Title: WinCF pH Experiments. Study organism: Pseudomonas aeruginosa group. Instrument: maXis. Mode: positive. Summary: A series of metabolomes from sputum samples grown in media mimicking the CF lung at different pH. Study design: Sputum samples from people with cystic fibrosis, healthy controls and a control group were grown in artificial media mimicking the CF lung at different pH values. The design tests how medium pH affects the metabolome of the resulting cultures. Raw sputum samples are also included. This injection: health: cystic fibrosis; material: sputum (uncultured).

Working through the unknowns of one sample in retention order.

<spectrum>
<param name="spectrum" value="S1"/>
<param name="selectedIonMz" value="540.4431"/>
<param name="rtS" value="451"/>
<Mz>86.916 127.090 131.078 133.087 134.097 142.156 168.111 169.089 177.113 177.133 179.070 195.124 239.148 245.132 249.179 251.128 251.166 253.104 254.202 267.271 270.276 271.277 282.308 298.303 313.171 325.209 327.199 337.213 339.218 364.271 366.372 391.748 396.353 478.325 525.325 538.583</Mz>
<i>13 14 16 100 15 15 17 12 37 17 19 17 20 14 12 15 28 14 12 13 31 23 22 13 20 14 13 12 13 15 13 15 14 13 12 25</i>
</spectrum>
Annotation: Ion formula probably C28H62NO8+. This scan alone may not settle the call.

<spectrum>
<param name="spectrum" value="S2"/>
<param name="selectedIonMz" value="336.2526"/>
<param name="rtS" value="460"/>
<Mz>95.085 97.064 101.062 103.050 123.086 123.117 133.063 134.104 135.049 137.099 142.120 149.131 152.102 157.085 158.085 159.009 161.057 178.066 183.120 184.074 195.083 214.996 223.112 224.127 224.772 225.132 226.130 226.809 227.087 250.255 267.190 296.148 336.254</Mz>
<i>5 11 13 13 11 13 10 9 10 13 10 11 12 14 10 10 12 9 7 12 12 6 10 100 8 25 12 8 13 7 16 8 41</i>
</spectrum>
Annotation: Ion formula probably C20H34NO3+.

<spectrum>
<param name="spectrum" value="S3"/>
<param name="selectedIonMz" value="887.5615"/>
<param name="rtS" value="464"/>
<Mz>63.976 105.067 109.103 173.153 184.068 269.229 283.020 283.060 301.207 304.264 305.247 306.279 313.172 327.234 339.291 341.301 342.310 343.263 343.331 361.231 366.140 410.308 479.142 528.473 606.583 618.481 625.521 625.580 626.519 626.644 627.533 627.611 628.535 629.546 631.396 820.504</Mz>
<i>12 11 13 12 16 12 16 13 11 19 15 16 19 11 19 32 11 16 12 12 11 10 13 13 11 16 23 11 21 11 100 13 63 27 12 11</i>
<label>"" "" "" "C10H21O2+" "" "" "C8H12O9P+" "C16H11O5+" "" "" "C20H33O2+" "" "" "C22H31O2+" "" "" "" "C23H35O2+" "" "" "" "" "" "" "" "C38H66O6+•" "C41H69O4+" "" "" "" "C41H71O4+" "C43H79O2+" "" "C41H73O4+" "C33H60O9P+" "C42H77O13P+•"</label>
</spectrum>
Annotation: Likely the lipid PI 38:4 (C47H83O13P, [M+H]+).
